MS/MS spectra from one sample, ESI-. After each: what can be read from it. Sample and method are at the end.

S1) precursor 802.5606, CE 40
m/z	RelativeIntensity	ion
253.217	100	C16H29O2-
728.561	74	C41H79NO7P- (loss of C2H2O3)
279.233	63	C18H31O2-
59.013	36
78.958	33
283.264	17	C18H35O2-
152.995	11
715.529	9	C40H76O8P- (loss of C3H5NO2)
419.258	7	C28H35O3-
492.342	7
281.247	7
701.510	6	C39H74O8P-
297.280	4	C19H37O2-
466.331	3
168.042	3
255.233	3
Probably PS 37:1, C43H82NO10P, as [M-H]-. The spectrum may be mixed. Retention time: 5.8 min.

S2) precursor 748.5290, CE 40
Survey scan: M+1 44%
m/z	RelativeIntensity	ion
327.233	100	C22H31O2-
748.531	43	C43H75NO7P- (precursor)
78.958	39
283.243	31	C21H31-
438.298	26	C21H45NO6P-
301.786	14
140.011	8	C2H7NO4P-
327.276	6
420.292	6
59.013	5
327.190	5
241.217	4	C15H29O2-
472.448	4
376.413	3
227.202	3
A weak lead: PE O-38:6, C43H76NO7P, [M-H]-. Retention time: 5.6 min.

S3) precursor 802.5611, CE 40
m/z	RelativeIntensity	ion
253.217	100	C16H29O2-
728.560	65	C41H79NO7P- (loss of C2H2O3)
78.958	41
59.012	33
283.264	29	C18H35O2-
281.248	22	C18H33O2-
152.995	18	C3H6O5P-
279.233	16	C18H31O2-
301.778	14
701.513	13	C39H74O8P-
255.233	12	C16H31O2-
419.257	10	C21H40O6P-
715.529	9
492.346	5	C25H51NO6P-
297.280	5	C19H37O2-
96.968	4
168.041	4
253.186	4
301.820	4
Probably PS 37:1, C43H82NO10P, as [M-H]-. The spectrum may be mixed. Retention time: 5.7 min.

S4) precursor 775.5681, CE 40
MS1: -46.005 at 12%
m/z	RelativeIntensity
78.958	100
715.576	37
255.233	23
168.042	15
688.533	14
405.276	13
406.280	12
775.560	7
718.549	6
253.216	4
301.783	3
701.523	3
Ion formula probably C42H81NO9P-. What was isolated is the M+1 isotope of that ion. Retention time: 5.8 min.

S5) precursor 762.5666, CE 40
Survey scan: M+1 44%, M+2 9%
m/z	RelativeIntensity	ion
253.217	100	C16H29O2-
702.544	52	C39H77NO7P- (loss of C2H4O2)
78.958	13
466.330	7	C23H49NO6P-
301.783	4
255.233	4
A weak lead: PC O-32:1, C40H80NO7P, [M+HCOO]-. Retention time: 5.6 min.

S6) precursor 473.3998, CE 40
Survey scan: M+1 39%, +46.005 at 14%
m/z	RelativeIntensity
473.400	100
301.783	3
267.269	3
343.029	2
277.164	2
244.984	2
Ion formula C31H53O3-; adduct and structure open. A better scan would help confirm this. Retention time: 5.7 min.

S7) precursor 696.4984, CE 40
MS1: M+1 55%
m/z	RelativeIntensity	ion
277.217	100	C18H29O2-
696.498	26	C39H71NO7P- (precursor)
78.958	18
301.789	18
436.283	13	C21H43NO6P-
196.037	7	C5H11NO5P-
59.013	6
140.011	5	C2H7NO4P-
418.275	4
239.238	4
118.050	3
C39H71NO7P-; most likely C39H72NO7P as [M-H]-. No structure assigned. Likely class: Glycerophospholipids. Retention time: 5.6 min.

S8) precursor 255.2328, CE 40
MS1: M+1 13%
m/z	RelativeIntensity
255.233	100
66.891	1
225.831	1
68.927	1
Ion formula probably C16H31O2-. A better scan would help confirm this. Retention time: 5.7 min.

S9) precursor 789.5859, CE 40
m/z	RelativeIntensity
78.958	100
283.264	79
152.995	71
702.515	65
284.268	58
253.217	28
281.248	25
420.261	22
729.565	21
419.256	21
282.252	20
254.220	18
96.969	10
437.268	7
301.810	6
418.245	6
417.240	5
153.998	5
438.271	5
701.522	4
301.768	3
Ion formula probably C43H83NO9P-. What was isolated is the M+1 isotope of that ion. The spectrum may be mixed. Retention time: 5.7 min.

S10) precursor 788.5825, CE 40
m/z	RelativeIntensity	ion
283.264	100	C18H35O2-
78.958	87
701.513	56	C39H74O8P- (loss of C4H9NO)
152.995	55	C3H6O5P-
281.248	40	C18H33O2-
419.257	33	C21H40O6P-
253.217	24	C16H29O2-
728.561	14	C41H79NO7P- (loss of C2H4O2)
437.267	11	C21H42O7P-
96.968	9
417.241	8	C21H38O6P-
301.781	7
279.234	5	C18H31O2-
Ion formula probably C43H83NO9P-. Likely class: Glycerophospholipids. The spectrum may be mixed. Retention time: 5.7 min.

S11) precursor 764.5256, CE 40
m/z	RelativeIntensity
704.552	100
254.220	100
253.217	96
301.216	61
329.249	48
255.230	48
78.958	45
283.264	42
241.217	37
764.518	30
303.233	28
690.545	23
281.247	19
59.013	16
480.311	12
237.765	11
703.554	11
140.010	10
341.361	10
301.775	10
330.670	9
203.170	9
Ion formula C43H75NO8P-; adduct and structure open. The spectrum may be mixed. Retention time: 5.7 min.

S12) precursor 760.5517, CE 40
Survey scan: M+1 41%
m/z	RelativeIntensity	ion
253.217	100	C16H29O2-
700.533	30
78.958	26
283.264	13	C18H35O2-
152.995	10	C3H6O5P-
673.484	10
464.318	5
419.259	4
301.779	4
651.452	4
304.283	4
476.984	3
254.222	3
255.233	3
186.060	3
73.919	3
C41H79NO9P-; most likely C40H78NO7P as [M+HCOO]-. No structure assigned. Likely class: Glycerophospholipids. Retention time: 5.6 min.

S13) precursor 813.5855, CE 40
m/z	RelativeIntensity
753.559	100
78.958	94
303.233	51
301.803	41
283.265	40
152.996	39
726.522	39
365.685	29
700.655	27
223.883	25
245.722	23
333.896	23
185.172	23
Ion formula C45H83NO9P-; adduct and structure open. What was isolated is the M+1 isotope of that ion. Retention time: 5.7 min.

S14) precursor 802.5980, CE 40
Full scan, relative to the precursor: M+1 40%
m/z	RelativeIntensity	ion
253.217	100	C16H29O2-
728.561	56
78.958	42
59.013	30
283.263	30	C18H35O2-
281.248	23	C18H33O2-
152.995	15	C3H6O5P-
279.233	15	C18H31O2-
701.513	11	C39H74O8P-
301.795	10
419.253	9
255.232	9	C16H31O2-
715.527	8	C40H76O8P- (loss of C4H9NO)
492.347	5
297.280	5	C19H37O2-
295.265	4
742.540	3
96.969	3
Probably PC O-34:2, C42H82NO7P, as [M+CH3COO]-. Retention time: 5.7 min.

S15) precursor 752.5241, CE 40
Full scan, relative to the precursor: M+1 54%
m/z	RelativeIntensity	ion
303.233	100	C20H31O2-
291.232	96	C19H31O2-
281.249	42	C18H33O2-
78.958	33
301.795	28
269.249	17	C17H33O2-
276.704	17
253.217	16	C16H29O2-
146.891	16
88.923	14
261.243	14	C15H33O3-
C42H75NO8P-; most likely C42H76NO8P as [M-H]-. No structure assigned. Likely class: Glycerophospholipids. Retention time: 5.7 min.

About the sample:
Species: Homo sapiens; Rickettsia parkeri
Acquired on: Thermo Q Exactive HF hybrid Orbitrap
Study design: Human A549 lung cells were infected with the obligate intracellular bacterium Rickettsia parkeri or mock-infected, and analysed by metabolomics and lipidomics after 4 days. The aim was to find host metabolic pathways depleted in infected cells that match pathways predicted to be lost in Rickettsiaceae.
Material: A549 cells
Time: 4 days
Treatment: Rickettsia parkeri infection
Strain: A549
Dataset: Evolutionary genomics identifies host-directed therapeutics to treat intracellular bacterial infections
